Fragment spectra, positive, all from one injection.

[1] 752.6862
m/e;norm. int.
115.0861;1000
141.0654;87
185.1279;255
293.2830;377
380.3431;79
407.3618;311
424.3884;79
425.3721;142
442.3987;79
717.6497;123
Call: Tentative formulas, best first: C45H90N3O5+ 0.70. If C45H90N3O5+: fragments: 717.6497 C45H85N2O4+, 442.3987 C25H52N3O3+, 425.3721 C25H49N2O3+, 424.3884 C25H50N3O2+, 407.3618 C25H47N2O2+, 293.2830 C20H37O+, 185.1279 C9H17N2O2+, 141.0654 C6H9N2O2+, 115.0861 C5H11N2O+. Mass differences fit H2O + NH3 to 717.6497. Observed at 20.5 min.

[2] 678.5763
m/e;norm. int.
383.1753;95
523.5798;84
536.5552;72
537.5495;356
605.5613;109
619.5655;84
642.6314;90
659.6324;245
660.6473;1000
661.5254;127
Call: Reads as inorganic or metal-containing ion. Estimated probability 0.65. Observed at 20.8 min.

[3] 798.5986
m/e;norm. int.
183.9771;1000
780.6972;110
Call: Tentative composition C45H85NO8P+. A better scan would help confirm this. Estimated probability 0.73. Observed at 21.1 min.

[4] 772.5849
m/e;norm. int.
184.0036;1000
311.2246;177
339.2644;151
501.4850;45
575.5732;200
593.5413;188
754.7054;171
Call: Tentative composition C43H83NO8P+. A better scan would help confirm this. Observed at 20.7 min.

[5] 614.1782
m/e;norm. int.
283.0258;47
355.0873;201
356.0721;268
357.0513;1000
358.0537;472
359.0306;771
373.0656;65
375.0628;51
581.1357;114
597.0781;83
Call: Tentative formulas, best first: C29H32N3O10S+ 0.12. Observed at 20.8 min.

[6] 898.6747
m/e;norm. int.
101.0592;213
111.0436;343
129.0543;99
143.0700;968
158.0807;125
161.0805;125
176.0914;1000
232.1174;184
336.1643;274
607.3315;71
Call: Fragments with one fitting formula: 161.0805 C7H13O4+, 158.0807 C7H12NO3+, 143.0700 C7H11O3+, 129.0543 C6H9O3+, 111.0436 C6H7O2+, 101.0592 C5H9O2+. Observed at 20.7 min.

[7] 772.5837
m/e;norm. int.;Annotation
184.0729;1000;C5H15NO4P+
Call: Likely formula C43H82NO8P ([M+H]+, ion C43H83NO8P+). Class: Glycerophospholipids. Estimated probability 0.99. Observed at 21.0 min.

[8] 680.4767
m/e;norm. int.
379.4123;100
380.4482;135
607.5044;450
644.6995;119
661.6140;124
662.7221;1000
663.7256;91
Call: Tentative composition C42H67NO4P+. This ion alone may not settle the call. Observed at 21.5 min.

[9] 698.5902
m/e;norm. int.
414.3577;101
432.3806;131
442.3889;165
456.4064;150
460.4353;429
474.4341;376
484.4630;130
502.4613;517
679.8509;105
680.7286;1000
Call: Ion formula C41H80NO7+; adduct and structure open. A better scan would help confirm this. Observed at 20.5 min.

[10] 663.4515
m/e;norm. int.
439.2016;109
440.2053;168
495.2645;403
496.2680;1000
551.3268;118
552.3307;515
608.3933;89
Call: Ion formula C42H64O4P+; adduct and structure open. Much of the strong signal is not assigned to this ion. Observed at 21.6 min.

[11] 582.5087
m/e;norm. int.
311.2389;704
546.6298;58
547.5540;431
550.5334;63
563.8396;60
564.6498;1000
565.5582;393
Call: Ion formula C35H68NO5+; adduct and structure open. A better scan would help confirm this. Much of the strong signal is not assigned to this ion. Observed at 21.1 min.

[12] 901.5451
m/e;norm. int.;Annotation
529.2204;89;
545.2170;721;C33H29N4O4+
563.2274;76;C33H31N4O5+
573.2112;311;C34H29N4O5+
605.2372;1000;C35H33N4O6+
623.2482;198;C35H35N4O7+
855.5392;88;C54H71N4O5+ loss of CH2O2
873.5501;392;C54H73N4O6+ loss of CO
883.5266;63;
901.5422;492;C55H73N4O7+ precursor
Call: Tentative composition C55H73N4O7+. Estimated probability 0.64. Observed at 21.4 min.
Chance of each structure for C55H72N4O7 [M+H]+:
- C=Cc1c(C)c2cc3nc(c4c5[nH]c(cc6nc(cc1[nH]2)C(C=O)=C6CC)c(C)c5C(=O)C4(O)C(=O)OC)C(CCC(=O)OCC=C(C)CCCC(C)CCCC(C)CCCC(C)C)C3C: 0.43
- none of these: 0.57

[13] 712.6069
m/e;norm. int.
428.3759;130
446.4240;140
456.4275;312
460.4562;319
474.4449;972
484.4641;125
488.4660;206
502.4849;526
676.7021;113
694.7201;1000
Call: Ion formula C42H82NO7+; adduct and structure open. A better scan would help confirm this. Observed at 21.3 min.

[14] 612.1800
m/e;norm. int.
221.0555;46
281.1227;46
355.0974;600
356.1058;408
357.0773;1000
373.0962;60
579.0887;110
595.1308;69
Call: Reads as siloxane background ion. A better scan would help confirm this. Estimated probability 0.93. Observed at 20.9 min.

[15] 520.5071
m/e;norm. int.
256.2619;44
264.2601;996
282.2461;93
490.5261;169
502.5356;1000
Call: Tentative composition C34H66NO2+. A better scan would help confirm this. Much of the strong signal is not assigned to this ion. Observed at 21.2 min.

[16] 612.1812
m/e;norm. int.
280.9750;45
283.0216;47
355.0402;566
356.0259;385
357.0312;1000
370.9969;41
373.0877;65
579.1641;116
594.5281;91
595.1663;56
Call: Reads as siloxane background ion. A better scan would help confirm this. Estimated probability 0.93. Observed at 21.1 min.

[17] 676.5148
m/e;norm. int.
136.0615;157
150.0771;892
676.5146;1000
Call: Reads as inorganic or metal-containing ion. A better scan would help confirm this. Estimated probability 0.78. Observed at 20.5 min.

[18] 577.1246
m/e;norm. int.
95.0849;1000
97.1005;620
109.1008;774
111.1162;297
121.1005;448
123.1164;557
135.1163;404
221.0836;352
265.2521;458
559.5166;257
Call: Fragments with one fitting formula: 135.1163 C10H15+, 123.1164 C9H15+, 121.1005 C9H13+, 111.1162 C8H15+, 109.1008 C8H13+, 97.1005 C7H13+, 95.0849 C7H11+. Observed at 21.0 min.

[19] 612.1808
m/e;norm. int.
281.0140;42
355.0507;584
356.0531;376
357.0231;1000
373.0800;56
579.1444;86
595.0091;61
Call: Reads as siloxane background ion. A better scan would help confirm this. Estimated probability 0.93. Observed at 20.8 min.

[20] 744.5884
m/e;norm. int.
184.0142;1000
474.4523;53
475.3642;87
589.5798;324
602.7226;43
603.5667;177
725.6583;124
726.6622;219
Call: Tentative composition C42H83NO7P+. Observed at 20.5 min.

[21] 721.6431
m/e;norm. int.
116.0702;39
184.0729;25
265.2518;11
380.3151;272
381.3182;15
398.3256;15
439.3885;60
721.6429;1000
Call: Tentative formulas, best first: C44H85N2O5+ 0.74. If C44H85N2O5+: fragments: 439.3885 C26H51N2O3+, 398.3256 C23H44NO4+, 380.3151 C23H42NO3+, 265.2518 C18H33O+, 116.0702 C5H10NO2+. Observed at 21.3 min.

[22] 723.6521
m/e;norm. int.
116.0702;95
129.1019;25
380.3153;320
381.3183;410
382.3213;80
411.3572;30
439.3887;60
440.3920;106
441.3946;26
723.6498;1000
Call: Fragments with one fitting formula: 129.1019 C6H13N2O+, 116.0702 C5H10NO2+. Observed at 21.2 min.

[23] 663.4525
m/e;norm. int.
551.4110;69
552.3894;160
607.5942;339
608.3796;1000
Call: Ion formula C42H64O4P+; adduct and structure open. A better scan would help confirm this. Much of the strong signal is not assigned to this ion. Observed at 21.4 min.

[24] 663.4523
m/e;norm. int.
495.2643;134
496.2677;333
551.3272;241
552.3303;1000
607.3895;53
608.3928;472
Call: Likely formula C42H63O4P ([M+H]+, ion C42H64O4P+). Much of the strong signal is not assigned to this ion. Observed at 21.3 min.

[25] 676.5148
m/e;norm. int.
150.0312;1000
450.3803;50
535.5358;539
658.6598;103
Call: Reads as inorganic or metal-containing ion. Estimated probability 0.80. Observed at 20.5 min.

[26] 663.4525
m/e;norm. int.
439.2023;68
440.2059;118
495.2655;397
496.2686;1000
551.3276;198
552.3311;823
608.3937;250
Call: Ion formula C42H64O4P+; adduct and structure open. Observed at 21.4 min.

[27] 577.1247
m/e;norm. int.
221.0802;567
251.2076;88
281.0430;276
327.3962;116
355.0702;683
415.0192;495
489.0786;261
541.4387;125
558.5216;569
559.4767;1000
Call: Reads as siloxane background ion. A better scan would help confirm this. Estimated probability 0.93. Observed at 20.9 min.

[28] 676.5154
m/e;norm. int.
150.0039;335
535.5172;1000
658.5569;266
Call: Reads as inorganic or metal-containing ion. A better scan would help confirm this. Estimated probability 0.78. Observed at 20.6 min.

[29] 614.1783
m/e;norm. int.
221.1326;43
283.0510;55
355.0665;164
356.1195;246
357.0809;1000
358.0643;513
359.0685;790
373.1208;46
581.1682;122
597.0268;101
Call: Tentative formulas, best first: C29H32N3O10S+ 0.08. Observed at 21.0 min.

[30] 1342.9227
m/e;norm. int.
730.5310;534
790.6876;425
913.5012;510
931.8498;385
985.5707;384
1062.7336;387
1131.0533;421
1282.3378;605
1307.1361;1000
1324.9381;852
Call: Ion formula C84H130NO8P2+; adduct and structure open. This ion alone may not settle the call. Observed at 21.4 min.

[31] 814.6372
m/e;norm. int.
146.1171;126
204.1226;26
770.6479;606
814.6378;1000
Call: Mass differences fit CO2 to 770.6479. Fragments with one fitting formula: 146.1171 C7H16NO2+. Observed at 21.0 min.

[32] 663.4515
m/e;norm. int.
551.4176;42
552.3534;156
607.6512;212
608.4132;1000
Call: Likely Tris(2,4-di-tert-butylphenyl)phosphate, CC(C)(C)c1ccc(OP(=O)(Oc2ccc(C(C)(C)C)cc2C(C)(C)C)Oc2ccc(C(C)(C)C)cc2C(C)(C)C)c(C(C)(C)C)c1 (C42H63O4P, [M+H]+). Class: Organic phosphoric acids and derivatives. A better scan would help confirm this. Estimated probability 0.78. Observed at 21.6 min.
Chance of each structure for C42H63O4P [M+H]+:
- Tris(2,4-di-tert-butylphenyl)phosphate, CC(C)(C)c1ccc(OP(=O)(Oc2ccc(C(C)(C)C)cc2C(C)(C)C)Oc2ccc(C(C)(C)C)cc2C(C)(C)C)c(C(C)(C)C)c1: 0.78
- none of these: 0.22

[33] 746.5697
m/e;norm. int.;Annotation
183.9792;1000;
206.0349;75;
285.1689;614;C15H25O5+
339.2205;540;
549.4847;527;C35H65O4+
567.5144;341;C39H67O2+
577.5544;152;C38H73O3+
584.6354;91;
659.5984;48;
728.6683;139;
Call: Tentative composition C41H81NO8P+. A better scan would help confirm this. Estimated probability 0.68. Observed at 20.4 min.

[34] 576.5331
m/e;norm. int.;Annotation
96.0803;44;C6H10N+
147.1166;43;C11H15+
273.2571;175;C20H33+
286.2735;203;C17H36NO2+
290.2837;1000;C20H36N+
308.2941;146;C20H38NO+
352.3204;40;C22H42NO2+
382.3312;51;C23H44NO3+
558.5239;51;C37H68NO2+ loss of H2O
576.5382;44;C37H70NO3+ precursor
Call: Likely the lipid Cer 37:3;O2 (C37H69NO3, [M+H]+). Estimated probability 0.86. Observed at 21.2 min.

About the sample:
Source given for the study: soil microbial community
Instrument: LTQ Orbitrap Velos Pro
Material: arid grassland soil
Method: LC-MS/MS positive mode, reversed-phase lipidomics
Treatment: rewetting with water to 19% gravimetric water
Time: 180 min after wet-up
Data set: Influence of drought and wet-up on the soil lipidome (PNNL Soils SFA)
